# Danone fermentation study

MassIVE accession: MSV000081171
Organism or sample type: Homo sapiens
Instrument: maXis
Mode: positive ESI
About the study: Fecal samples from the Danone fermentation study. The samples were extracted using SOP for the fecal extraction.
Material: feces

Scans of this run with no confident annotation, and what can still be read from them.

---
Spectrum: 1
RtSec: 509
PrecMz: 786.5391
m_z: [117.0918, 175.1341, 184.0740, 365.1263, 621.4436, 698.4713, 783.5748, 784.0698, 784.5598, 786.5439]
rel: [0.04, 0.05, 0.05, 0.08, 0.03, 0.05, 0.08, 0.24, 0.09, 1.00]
Best ion formula, uncertain: C46H77NO7P+. This scan alone may not settle the call.

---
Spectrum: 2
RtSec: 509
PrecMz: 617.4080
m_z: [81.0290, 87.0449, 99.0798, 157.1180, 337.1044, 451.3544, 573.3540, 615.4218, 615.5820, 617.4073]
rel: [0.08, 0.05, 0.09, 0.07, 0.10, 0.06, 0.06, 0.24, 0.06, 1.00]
Best ion formula, uncertain: C36H57O8+. This scan alone may not settle the call.

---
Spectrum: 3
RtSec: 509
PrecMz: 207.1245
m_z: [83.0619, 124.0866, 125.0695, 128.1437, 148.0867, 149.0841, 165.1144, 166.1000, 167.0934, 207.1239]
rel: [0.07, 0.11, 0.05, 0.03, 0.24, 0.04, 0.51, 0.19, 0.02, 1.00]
The ion is C10H15N4O+.

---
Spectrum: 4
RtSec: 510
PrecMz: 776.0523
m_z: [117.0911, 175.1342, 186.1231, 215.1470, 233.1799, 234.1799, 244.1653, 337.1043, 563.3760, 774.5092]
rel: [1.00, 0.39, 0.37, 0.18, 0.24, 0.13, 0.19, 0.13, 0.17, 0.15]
By mass alone: 117.0911 C6H13O2+.

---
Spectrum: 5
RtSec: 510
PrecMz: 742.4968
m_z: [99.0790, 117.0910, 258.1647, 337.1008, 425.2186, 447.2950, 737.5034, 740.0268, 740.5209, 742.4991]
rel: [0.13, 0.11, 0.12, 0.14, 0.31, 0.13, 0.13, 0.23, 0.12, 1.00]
By mass alone: 117.0910 C6H13O2+.

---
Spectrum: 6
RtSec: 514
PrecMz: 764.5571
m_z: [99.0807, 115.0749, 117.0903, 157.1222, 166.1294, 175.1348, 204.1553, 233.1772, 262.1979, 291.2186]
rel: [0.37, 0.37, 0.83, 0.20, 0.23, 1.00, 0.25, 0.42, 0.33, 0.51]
annotation: ["C6H11O+", "C6H11O2+", "C6H13O2+", "C9H17O2+", null, "C12H17N+•", null, "C15H23NO+•", null, "C18H29NO2+•"]
A weak lead: PC 36:4, C44H80NO8P, [M+H-H2O]+. This scan alone may not settle the call.

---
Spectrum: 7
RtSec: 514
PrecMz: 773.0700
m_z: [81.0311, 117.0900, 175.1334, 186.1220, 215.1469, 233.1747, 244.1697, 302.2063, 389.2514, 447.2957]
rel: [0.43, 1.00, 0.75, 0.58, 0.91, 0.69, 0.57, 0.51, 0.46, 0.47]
No confident match or formula.

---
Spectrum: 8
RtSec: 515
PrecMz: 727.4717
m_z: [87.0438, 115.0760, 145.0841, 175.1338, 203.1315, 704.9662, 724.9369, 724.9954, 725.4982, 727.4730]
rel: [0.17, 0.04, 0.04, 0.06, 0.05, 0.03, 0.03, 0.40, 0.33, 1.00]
By mass alone: 115.0760 C6H11O2+, 87.0438 C4H7O2+.

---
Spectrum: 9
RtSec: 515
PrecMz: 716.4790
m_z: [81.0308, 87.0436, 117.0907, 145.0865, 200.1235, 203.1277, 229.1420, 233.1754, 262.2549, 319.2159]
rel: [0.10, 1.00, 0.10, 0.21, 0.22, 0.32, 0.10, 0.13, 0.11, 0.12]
By mass alone: 145.0865 C7H13O3+, 87.0436 C4H7O2+.

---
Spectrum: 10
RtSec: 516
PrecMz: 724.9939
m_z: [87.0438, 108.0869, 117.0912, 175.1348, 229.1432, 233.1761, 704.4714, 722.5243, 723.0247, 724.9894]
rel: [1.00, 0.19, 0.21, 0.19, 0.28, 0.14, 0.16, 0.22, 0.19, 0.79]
By mass alone: 117.0912 C6H13O2+, 87.0438 C4H7O2+.

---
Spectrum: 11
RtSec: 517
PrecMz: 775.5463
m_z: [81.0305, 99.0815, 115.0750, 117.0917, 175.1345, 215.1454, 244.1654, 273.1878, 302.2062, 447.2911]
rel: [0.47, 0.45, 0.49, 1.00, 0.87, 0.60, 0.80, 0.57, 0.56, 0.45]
By mass alone: 117.0917 C6H13O2+.

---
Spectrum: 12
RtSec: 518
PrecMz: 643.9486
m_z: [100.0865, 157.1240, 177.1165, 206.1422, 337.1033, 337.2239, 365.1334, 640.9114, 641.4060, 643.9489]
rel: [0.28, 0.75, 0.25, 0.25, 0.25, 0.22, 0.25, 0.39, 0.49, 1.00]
By mass alone: 100.0865 C4H10N3+.

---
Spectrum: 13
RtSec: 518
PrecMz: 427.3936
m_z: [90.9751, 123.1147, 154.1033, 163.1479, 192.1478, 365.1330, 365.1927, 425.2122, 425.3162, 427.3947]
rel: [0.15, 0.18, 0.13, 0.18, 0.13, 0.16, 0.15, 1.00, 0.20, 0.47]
Best ion formula, uncertain: C30H51O+. Much of the strong signal is not assigned to this ion.

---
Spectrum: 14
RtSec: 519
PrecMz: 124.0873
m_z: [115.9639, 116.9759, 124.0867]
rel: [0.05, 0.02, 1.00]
Best ion formula, uncertain: C6H10N3+. This scan alone may not settle the call.

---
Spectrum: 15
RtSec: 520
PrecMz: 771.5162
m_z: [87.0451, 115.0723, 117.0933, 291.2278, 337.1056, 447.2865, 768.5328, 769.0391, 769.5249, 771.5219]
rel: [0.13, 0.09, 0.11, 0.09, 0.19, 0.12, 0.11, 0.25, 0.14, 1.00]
Not annotated.

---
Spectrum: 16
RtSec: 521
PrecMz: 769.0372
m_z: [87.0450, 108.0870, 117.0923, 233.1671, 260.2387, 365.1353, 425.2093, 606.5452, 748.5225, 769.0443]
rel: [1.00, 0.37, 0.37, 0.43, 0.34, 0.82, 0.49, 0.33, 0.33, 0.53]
No confident match or formula.

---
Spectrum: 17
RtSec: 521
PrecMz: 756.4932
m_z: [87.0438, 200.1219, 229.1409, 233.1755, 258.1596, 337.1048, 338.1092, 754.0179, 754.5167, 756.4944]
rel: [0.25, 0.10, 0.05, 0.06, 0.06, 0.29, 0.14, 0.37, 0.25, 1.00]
By mass alone: 87.0438 C4H7O2+.

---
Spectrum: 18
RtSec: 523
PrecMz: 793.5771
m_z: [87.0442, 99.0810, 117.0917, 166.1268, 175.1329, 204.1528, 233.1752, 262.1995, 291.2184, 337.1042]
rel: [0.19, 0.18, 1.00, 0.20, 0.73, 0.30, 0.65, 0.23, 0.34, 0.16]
By mass alone: 117.0917 C6H13O2+, 99.0810 C6H11O+, 87.0442 C4H7O2+.

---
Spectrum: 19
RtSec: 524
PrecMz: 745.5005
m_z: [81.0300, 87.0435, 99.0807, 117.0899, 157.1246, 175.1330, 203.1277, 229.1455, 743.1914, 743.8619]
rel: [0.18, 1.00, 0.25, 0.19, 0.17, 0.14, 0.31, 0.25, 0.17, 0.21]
By mass alone: 99.0807 C6H11O+, 87.0435 C4H7O2+.

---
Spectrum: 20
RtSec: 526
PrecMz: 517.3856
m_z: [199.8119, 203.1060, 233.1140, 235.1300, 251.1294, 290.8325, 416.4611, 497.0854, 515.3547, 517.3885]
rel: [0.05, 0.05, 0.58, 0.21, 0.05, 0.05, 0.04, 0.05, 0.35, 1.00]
annotation: [null, "C13H15O2+", "C12H18NaO3+", "C12H20NaO3+", null, null, null, null, null, "C30H54NaO5+ (precursor)"]
C30H54NaO5+; most likely C30H54O5 as [M+Na]+. No structure assigned. This scan alone may not settle the call.

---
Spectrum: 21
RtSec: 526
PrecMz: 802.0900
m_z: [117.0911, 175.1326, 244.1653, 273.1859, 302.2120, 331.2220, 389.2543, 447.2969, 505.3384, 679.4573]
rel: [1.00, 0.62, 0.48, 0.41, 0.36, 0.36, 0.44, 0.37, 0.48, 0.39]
By mass alone: 117.0911 C6H13O2+.

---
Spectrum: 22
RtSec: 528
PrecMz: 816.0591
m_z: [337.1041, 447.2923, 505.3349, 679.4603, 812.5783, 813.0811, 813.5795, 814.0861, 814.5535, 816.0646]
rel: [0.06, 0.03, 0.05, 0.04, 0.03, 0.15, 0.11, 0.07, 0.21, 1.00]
No confident match or formula.

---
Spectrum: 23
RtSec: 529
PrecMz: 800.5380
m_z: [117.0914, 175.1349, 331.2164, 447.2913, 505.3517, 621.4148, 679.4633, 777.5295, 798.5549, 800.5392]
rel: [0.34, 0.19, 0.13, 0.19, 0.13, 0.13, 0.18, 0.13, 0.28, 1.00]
annotation: ["C6H13O2+", "C12H17N+•", null, "C26H42NO3P+•", "C30H49O6+", null, null, null, null, "C43H79NO10P+ (precursor)"]
Best ion formula, uncertain: C43H79NO10P+. This scan alone may not settle the call.

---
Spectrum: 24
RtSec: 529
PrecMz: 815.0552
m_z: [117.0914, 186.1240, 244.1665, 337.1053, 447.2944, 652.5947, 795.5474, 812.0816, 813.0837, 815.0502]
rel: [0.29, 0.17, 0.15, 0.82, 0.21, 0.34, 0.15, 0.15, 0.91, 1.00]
By mass alone: 117.0914 C6H13O2+.

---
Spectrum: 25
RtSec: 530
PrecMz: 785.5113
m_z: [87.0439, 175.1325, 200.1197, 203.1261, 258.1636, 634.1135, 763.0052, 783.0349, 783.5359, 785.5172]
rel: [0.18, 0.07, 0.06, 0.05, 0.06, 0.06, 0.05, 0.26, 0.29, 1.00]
By mass alone: 87.0439 C4H7O2+.

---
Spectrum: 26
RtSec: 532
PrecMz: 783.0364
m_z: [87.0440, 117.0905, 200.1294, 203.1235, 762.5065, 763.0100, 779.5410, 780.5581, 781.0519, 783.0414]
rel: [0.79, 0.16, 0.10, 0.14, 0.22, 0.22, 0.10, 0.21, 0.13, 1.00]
By mass alone: 87.0440 C4H7O2+.

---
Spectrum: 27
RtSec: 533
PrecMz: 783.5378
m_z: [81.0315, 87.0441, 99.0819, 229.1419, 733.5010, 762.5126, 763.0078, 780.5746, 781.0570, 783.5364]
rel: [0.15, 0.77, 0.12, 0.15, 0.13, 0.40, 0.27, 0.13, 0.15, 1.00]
By mass alone: 87.0441 C4H7O2+.

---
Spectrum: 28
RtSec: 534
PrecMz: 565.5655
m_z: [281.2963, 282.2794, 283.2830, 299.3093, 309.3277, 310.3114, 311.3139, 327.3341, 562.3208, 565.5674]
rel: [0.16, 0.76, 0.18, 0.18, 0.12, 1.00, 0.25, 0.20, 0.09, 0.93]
annotation: ["C18H37N2+", "C18H36NO+", null, null, "C20H41N2+", "C20H40NO+", null, null, null, "C36H73N2O2+ (precursor)"]
Likely N-[2-(hexadecanoylamino)ethyl]octadecanamide, CCCCCCCCCCCCCCCCCC(=O)NCCNC(=O)CCCCCCCCCCCCCCC or a close isomer (C36H72N2O2, [M+H]+). Likely class: Fatty Acyls. This scan alone may not settle the call.
Candidates for C36H72N2O2 [M+H]+, with the chance of each: 0.74 N-[2-(hexadecanoylamino)ethyl]octadecanamide, CCCCCCCCCCCCCCCCCC(=O)NCCNC(=O)CCCCCCCCCCCCCCC; 0.26 not listed

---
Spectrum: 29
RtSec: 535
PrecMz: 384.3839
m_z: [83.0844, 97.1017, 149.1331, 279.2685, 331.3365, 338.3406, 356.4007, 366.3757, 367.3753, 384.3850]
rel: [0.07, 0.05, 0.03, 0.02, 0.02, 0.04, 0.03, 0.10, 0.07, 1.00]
Best ion formula, uncertain: C24H50NO2+.

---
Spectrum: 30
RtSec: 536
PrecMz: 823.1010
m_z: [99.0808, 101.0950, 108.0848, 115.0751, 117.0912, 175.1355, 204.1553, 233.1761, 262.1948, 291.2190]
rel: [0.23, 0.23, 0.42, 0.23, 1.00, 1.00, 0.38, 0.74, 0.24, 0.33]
By mass alone: 117.0912 C6H13O2+, 99.0808 C6H11O+.

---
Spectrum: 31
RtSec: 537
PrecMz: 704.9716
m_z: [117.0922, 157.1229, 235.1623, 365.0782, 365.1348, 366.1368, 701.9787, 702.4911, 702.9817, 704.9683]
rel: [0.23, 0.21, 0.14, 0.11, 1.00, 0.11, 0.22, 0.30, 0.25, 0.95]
Tentative formulas, best first: C18H21BrF2KN4O16+ 1.00. If right, neutral C18H21BrF2N4O16, [M+K]+. Assuming C18H21BrF2KN4O16+: assigned ions: 365.1348 C17H21N2O7+, 157.1229 C9H17O2+.

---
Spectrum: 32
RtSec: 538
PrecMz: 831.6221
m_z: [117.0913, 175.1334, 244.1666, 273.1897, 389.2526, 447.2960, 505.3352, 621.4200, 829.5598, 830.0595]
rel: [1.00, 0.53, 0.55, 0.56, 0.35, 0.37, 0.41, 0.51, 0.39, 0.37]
By mass alone: 117.0913 C6H13O2+.

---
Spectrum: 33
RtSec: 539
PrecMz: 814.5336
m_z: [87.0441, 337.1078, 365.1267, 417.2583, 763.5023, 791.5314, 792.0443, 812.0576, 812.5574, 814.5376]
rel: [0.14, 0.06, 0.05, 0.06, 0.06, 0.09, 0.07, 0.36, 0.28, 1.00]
By mass alone: 87.0441 C4H7O2+.

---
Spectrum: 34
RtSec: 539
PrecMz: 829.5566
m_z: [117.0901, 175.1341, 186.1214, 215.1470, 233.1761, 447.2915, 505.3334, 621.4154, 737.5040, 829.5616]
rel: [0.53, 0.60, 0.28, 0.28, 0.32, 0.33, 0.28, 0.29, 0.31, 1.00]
Unknown.
